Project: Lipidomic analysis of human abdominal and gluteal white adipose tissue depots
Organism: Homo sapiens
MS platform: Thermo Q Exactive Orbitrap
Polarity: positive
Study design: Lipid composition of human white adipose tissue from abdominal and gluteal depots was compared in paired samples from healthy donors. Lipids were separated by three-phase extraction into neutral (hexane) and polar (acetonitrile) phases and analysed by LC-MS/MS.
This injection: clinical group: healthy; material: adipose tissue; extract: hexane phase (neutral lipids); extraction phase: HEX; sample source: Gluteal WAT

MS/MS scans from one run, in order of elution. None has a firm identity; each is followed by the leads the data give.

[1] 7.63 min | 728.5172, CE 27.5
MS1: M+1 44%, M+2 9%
[57.0708(10) (C4H9+),69.0707(8) (C5H9+),71.0863(6) (C5H11+),81.0707(4),83.0862(14) (C6H11+),85.1019(4) (C6H13+),87.0448(6) (C4H7O2+),89.0604(74) (C4H9O2+),93.0704(10) (C7H9+),95.0863(10) (C7H11+),96.9639(6),97.1018(4),107.0709(5) (C4H11O3+),107.0860(17) (C8H11+),109.1017(8) (C8H13+),119.0859(3),121.1016(26),123.1172(3),133.0863(83) (C6H13O3+),135.1172(100),149.1176(15),149.1328(15),177.1126(23) (C8H17O4+),191.1798(22) (C14H23+),195.1230(7) (C8H19O5+),239.1495(6) (C10H23O6+),283.1758(6) (C12H27O7+),327.2019(5) (C14H31O8+)]
ID: Tentative composition C36H74NO13+. This spectrum alone may not be enough to confirm it.
Structure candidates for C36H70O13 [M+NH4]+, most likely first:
CCCCCCCCCC(=O)OCCOCCOCCOCCOCCOCCOCCOCCOCCOCCOC(=O)CCCCC: 0.12
CCCCC(CC)C(=O)OCCOCCOCCOCCOCCOCCOCCOCCOCCOCCOC(=O)C(CC)CCCC: 0.08
CCCCCCCC(=O)OCCOCCOCCOCCOCCOCCOCCOCCOCCOCCOC(=O)C(CC)CCCC: 0.04
other: 0.76

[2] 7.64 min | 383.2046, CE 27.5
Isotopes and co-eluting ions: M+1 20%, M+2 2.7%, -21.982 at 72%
[96.9632(1),164.9210(1),207.0633(1) (C9H12NaO4+ loss of C9H20O3),225.0739(1) (C9H14NaO5+ loss of C9H18O2),267.1208(6) (C12H20NaO5+ loss of C6H12O2),271.0796(1),281.1365(5) (C13H22NaO5+ loss of C5H10O2),327.1419(18) (C14H24NaO7+ loss of C4H8),383.2048(100) (precursor)]
ID: Likely Tributyl citrate, CCCCOC(=O)CC(O)(CC(=O)OCCCC)C(=O)OCCCC (C18H32O7, [M+Na]+). Likely class: Carboxylic acids and derivatives.
Structure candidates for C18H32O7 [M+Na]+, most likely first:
Tributyl citrate, CCCCOC(=O)CC(O)(CC(=O)OCCCC)C(=O)OCCCC: 0.89
tris(2-methylpropyl) 2-hydroxypropane-1,2,3-tricarboxylate, CC(C)COC(=O)CC(O)(CC(=O)OCC(C)C)C(=O)OCC(C)C: 0.06
other: 0.05

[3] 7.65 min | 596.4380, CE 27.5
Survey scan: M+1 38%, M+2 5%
[57.0708(7) (C4H9+),69.0707(8) (C5H9+),71.0863(3),81.0705(3),83.0863(16) (C6H11+),85.1019(5) (C6H13+),89.0604(65) (C4H9O2+),93.0705(10) (C7H9+),95.0861(12) (C7H11+),96.9625(7),96.9660(7),97.1019(5) (C7H13+),107.0707(7) (C4H11O3+),107.0860(19) (C8H11+),109.1017(10) (C8H13+),121.1016(28),133.0863(68) (C6H13O3+),135.1171(100),149.1176(9),149.1327(15),151.0969(5) (C6H15O4+),153.1278(5) (C10H17O+),177.1125(18) (C8H17O4+),191.1797(27) (C14H23+),195.1232(11) (C8H19O5+),209.1909(6) (C14H25O+),239.1493(19) (C10H23O6+),283.1755(11) (C12H27O7+)]
ID: Tentative composition C30H62NO10+.

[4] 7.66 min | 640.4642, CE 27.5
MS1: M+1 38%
[57.0708(7) (C4H9+),69.0707(9) (C5H9+),71.0863(5) (C5H11+),83.0862(17) (C6H11+),87.0447(5) (C4H7O2+),89.0604(62) (C4H9O2+),93.0706(8) (C7H9+),95.0861(13) (C7H11+),96.9631(9),97.1018(4),107.0709(6) (C4H11O3+),107.0860(19) (C8H11+),109.1018(11) (C8H13+),121.1016(23),123.1172(5),133.0863(65) (C6H13O3+),135.1171(100),149.1177(12),149.1329(13),151.0966(5) (C6H15O4+),153.1276(4) (C10H17O+),177.1124(15) (C8H17O4+),191.1798(20) (C14H23+),195.1232(8) (C8H19O5+),232.9077(4),239.1493(9) (C10H23O6+),283.1751(8),300.8954(6)]
ID: Tentative composition C32H66NO11+. This spectrum alone may not be enough to confirm it.

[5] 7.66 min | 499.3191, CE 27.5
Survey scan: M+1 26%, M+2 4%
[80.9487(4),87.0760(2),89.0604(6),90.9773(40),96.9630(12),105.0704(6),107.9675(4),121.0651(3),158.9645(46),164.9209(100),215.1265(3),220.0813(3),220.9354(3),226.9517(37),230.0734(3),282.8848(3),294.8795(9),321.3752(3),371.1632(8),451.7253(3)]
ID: Ion formula C29H48KO4+; adduct and structure open. Another ion of the same compound would help confirm this. Some main peaks are unassigned, so the spectrum may be mixed.

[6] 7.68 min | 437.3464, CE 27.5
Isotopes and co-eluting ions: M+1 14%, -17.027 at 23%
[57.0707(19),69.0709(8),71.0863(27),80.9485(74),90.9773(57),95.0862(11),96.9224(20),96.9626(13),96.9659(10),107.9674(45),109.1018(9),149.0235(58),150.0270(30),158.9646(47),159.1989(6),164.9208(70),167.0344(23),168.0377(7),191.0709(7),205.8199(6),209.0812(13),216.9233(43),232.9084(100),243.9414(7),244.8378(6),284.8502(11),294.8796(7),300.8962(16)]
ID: Ion formula C26H46NO4+; adduct and structure open. The selected precursor is its M+1 isotope peak.

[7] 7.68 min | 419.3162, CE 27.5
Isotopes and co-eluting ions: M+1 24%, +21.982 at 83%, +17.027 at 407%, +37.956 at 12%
[57.0708(41) (C4H9+),71.0863(100) (C5H11+),80.9486(8),85.1019(49) (C6H13+),89.0604(6),90.9772(5),95.0862(4) (C7H11+),96.9627(4),102.9855(18),111.0445(5) (C6H7O2+),120.9959(35),129.0551(10) (C6H9O3+),147.0656(10) (C6H11O4+),149.0229(38),153.0548(22) (C8H9O3+),163.0425(5),164.9208(28),167.0343(5) (C8H7O4+),171.1021(5) (C9H15O3+),180.8953(5),183.1026(4) (C10H15O3+),184.1055(5),191.0705(5) (C11H11O3+),201.1129(19) (C10H17O4+),202.1161(20),209.0815(13) (C11H13O4+),249.8986(14),402.2212(6)]
ID: Likely formula C26H42O4 ([M+H]+, ion C26H43O4+). Likely class: Benzene and substituted derivatives.
Structure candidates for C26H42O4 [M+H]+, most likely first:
Maxacalcitol, C=C1C(=CC=C2CCCC3(C)C2CCC3C(C)OCCC(C)(C)O)CC(O)CC1O: 0.28
Diisononyl phthalate, CC(C)CCCCCCOC(=O)c1ccccc1C(=O)OCCCCCCC(C)C: 0.11
Octyl decyl phthalate, CCCCCCCCCCOC(=O)c1ccccc1C(=O)OCCCCCCCC: 0.07
bis(4,6-dimethylheptyl) benzene-1,2-dicarboxylate, CC(C)CC(C)CCCOC(=O)c1ccccc1C(=O)OCCCC(C)CC(C)C: 0.05
bis(4,5,5-trimethylhexyl) benzene-1,2-dicarboxylate, CC(CCCOC(=O)c1ccccc1C(=O)OCCCC(C)C(C)(C)C)C(C)(C)C: 0.04
other: 0.45

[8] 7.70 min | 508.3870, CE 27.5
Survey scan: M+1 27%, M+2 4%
[57.0708(10) (C4H9+),69.0707(9) (C5H9+),71.0863(5) (C5H11+),81.0707(3),83.0862(17) (C6H11+),89.0604(63) (C4H9O2+),93.0706(5) (C7H9+),95.0861(15) (C7H11+),96.9624(7),96.9659(8),107.0707(4) (C4H11O3+),107.0860(19) (C8H11+),109.1017(12) (C8H13+),121.1016(23),125.0965(5) (C8H13O+),133.0862(54) (C6H13O3+),135.1171(100),149.1177(9),149.1328(8),151.0967(11) (C6H15O4+),153.1277(10) (C10H17O+),177.1125(16) (C8H17O4+),191.1798(27) (C14H23+),195.1232(25) (C8H19O5+),209.1906(5) (C14H25O+),239.1494(18) (C10H23O6+),283.1755(15) (C12H27O7+),372.1660(8)]
ID: Likely formula C26H50O8 ([M+NH4]+, ion C26H54NO8+).

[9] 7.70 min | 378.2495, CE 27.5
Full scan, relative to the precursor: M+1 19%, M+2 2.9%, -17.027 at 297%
[57.0707(4),66.0588(14),89.0604(3),96.9644(6),106.9511(5),129.0186(73) (C5H5O4+),147.0291(3),157.0136(8) (C6H5O5+),164.9206(9),185.0812(100) (C9H13O4+ loss of C9H23NO3),189.0765(3),202.2281(2),224.8761(5),245.1386(13) (C12H21O5+ from *C(O)(CC(=O)OCCCC)C(=O)OCCCC),259.1544(3)]
ID: Likely Tributyl citrate, CCCCOC(=O)CC(O)(CC(=O)OCCCC)C(=O)OCCCC (C18H32O7, [M+NH4]+). Likely class: Carboxylic acids and derivatives.
Structure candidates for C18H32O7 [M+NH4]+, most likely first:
Tributyl citrate, CCCCOC(=O)CC(O)(CC(=O)OCCCC)C(=O)OCCCC: 0.72
tris(2-methylpropyl) 2-hydroxypropane-1,2,3-tricarboxylate, CC(C)COC(=O)CC(O)(CC(=O)OCC(C)C)C(=O)OCC(C)C: 0.05
dibutyl 2-(1-butylperoxyethenyl)-2-hydroxybutanedioate, C=C(OOCCCC)C(O)(CC(=O)OCCCC)C(=O)OCCCC: 0.03
other: 0.20

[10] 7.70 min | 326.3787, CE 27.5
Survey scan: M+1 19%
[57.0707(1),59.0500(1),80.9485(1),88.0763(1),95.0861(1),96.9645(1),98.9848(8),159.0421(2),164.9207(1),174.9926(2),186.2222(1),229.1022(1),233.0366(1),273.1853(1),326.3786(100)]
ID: Tentative composition C22H48N+.

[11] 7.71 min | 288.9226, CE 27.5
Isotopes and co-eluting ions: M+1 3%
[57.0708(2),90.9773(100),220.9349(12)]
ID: Likely inorganic or metal-containing ion.

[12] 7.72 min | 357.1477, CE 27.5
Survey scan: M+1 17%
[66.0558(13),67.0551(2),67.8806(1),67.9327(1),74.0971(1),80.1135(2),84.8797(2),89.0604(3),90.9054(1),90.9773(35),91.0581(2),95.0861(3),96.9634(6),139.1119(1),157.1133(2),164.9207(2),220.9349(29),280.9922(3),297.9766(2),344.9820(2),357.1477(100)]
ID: Small ions: 95.0861 C7H11+, 89.0604 C4H9O2+. No formula scored well. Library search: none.

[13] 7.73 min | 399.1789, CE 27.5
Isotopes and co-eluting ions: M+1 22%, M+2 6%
[55.0551(14) (C4H7+),57.0708(69) (C4H9+),69.0707(15) (C5H9+),71.0862(42) (C5H11+),80.9485(47),81.0707(15) (C6H9+),83.0861(23) (C6H11+),85.1018(22) (C6H13+),89.0603(13) (C4H9O2+),90.9773(21),96.9629(22),96.9655(22),97.1017(14) (C7H13+),101.0601(21) (C5H9O2+),101.0966(56) (C6H13O+),107.9673(14),108.9366(12),109.1016(15) (C8H13+),111.0445(12) (C6H7O2+),129.0551(12) (C6H9O3+),143.0105(23) (C4H8KO3+),147.0657(21) (C6H11O4+),161.1324(12) (C12H17+),164.9211(21),175.0156(11) (C8H8KO2+),199.0734(53) (C8H16KO3+),296.2951(100),382.8192(12)]
ID: Ion formula C18H32KO7+; adduct and structure open. Likely class: Carboxylic acids and derivatives. Another ion of the same compound would help confirm this.

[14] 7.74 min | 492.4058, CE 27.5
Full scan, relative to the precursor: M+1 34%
[57.0708(28) (C4H9+),71.0863(36) (C5H11+),85.1019(41) (C6H13+),89.0604(5),90.9772(3),96.9622(2),96.9656(4),99.1176(5) (C7H15+),133.0864(4),135.0034(3),149.0237(100) (C8H5O3+),164.9210(3),167.0343(27) (C8H7O4+),191.0707(17) (C11H11O3+),209.0814(21) (C11H13O4+),220.9355(7),288.9225(9),372.1664(3)]
ID: Likely formula C30H50O4 ([M+NH4]+, ion C30H54NO4+). Likely class: Benzene and substituted derivatives.

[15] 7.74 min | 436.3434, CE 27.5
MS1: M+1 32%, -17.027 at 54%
[57.0708(17) (C4H9+),71.0864(29) (C5H11+),80.9487(2),85.1020(3),87.0448(3),89.0604(5),96.9224(10),96.9626(5),96.9658(5),106.9513(2),113.1329(3),124.0469(2),133.0862(4),149.0236(100) (C8H5O3+),164.9209(21),167.0343(27) (C8H7O4+),180.8947(3),191.0711(16) (C11H11O3+),191.9129(2),209.0815(27) (C11H13O4+),232.9084(36),300.8956(4),350.0630(2)]
ID: Tentatively Diisononyl phthalate, CC(C)CCCCCCOC(=O)c1ccccc1C(=O)OCCCCCCC(C)C or a related isomer (C26H42O4, [M+NH4]+). Likely class: Benzene and substituted derivatives.
Structure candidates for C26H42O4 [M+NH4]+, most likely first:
Diisononyl phthalate, CC(C)CCCCCCOC(=O)c1ccccc1C(=O)OCCCCCCC(C)C: 0.27
3-O-pentadecyl 1-O-propyl benzene-1,3-dicarboxylate, CCCCCCCCCCCCCCCOC(=O)c1cccc(C(=O)OCCC)c1: 0.03
Dinonyl phthalate, CCCCCCCCCOC(=O)c1ccccc1C(=O)OCCCCCCCCC: 0.03
Octyl decyl phthalate, CCCCCCCCCCOC(=O)c1ccccc1C(=O)OCCCCCCCC: 0.03
other: 0.64

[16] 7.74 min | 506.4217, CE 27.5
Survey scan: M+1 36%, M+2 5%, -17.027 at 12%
[57.0708(81) (C4H9+),60.0817(16),71.0863(87) (C5H11+),80.9486(13),83.0862(5) (C6H11+),85.1019(100) (C6H13+),89.0603(17),90.9773(11),96.9640(20),98.9197(4),99.1174(21) (C7H15+),107.0706(5) (C4H11O3+),107.9673(5),133.0862(14),149.0236(40) (C8H5O3+),164.9211(10),167.0339(9) (C8H7O4+),180.8421(4),191.0709(5) (C11H11O3+),209.0819(12) (C11H13O4+),226.9518(5),365.7159(5),371.1638(10),386.1818(7),448.7836(5),455.3975(4),464.8418(4),474.7663(4)]
ID: Ion formula C31H56NO4+; adduct and structure open. A better scan would help confirm this.

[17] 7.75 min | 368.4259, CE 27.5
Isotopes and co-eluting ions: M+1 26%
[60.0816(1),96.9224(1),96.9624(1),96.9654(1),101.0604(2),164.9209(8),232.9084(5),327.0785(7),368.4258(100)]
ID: Tentative composition C25H54N+.

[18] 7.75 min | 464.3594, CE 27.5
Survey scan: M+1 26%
[57.0708(13) (C4H9+),69.0707(7) (C5H9+),71.0864(10) (C5H11+),74.0973(6),83.0862(19) (C6H11+),85.1018(7) (C6H13+),89.0604(52),90.9773(7),93.0705(6) (C7H9+),95.0862(23) (C7H11+),96.9628(6),107.0708(7) (C4H11O3+),107.0860(16) (C8H11+),107.9674(11),109.1016(13) (C8H13+),121.1016(21),133.0862(50),135.1171(100),149.1177(9),149.1327(11),151.0968(18) (C6H15O4+),153.1275(14) (C10H17O+),158.9644(5),164.9212(6),177.1125(8),191.1799(23) (C14H23+),195.1231(21) (C8H19O5+),239.1492(31) (C10H23O6+)]
ID: Tentative composition C24H50NO7+. This spectrum alone may not be enough to confirm it.
Structure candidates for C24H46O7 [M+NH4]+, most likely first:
Tetraethylene glycol di(2-ethylhexanoate), CCCCC(CC)C(=O)OCCOCCOCCOCCOC(=O)C(CC)CCCC: 0.48
2-[2-[2-(2-octanoyloxyethoxy)ethoxy]ethoxy]ethyl octanoate, CCCCCCCC(=O)OCCOCCOCCOCCOC(=O)CCCCCCC: 0.03
other: 0.49

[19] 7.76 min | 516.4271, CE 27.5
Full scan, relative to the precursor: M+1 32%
[57.0707(54) (C4H9+),67.0550(8) (C5H7+),71.0863(9) (C5H11+),81.0706(9) (C6H9+),83.0864(3),85.1019(8) (C6H13+),90.9773(9),95.0862(10) (C7H11+),96.9651(7),107.9673(7),109.1017(9) (C8H13+),127.1121(60) (C8H15O+),137.1328(6) (C10H17+),145.1226(22) (C8H17O2+),155.1432(20) (C10H19O+),158.9642(10),173.1541(6) (C10H21O2+),180.8949(3),201.1490(3),205.1804(3),226.9516(4),243.9419(5),327.2534(56) (C19H35O4+ loss of C10H23NO2),355.2847(100),371.1633(4),481.3882(2)]
ID: Ion formula C29H58NO6+; adduct and structure open. Likely class: Glycerolipids.
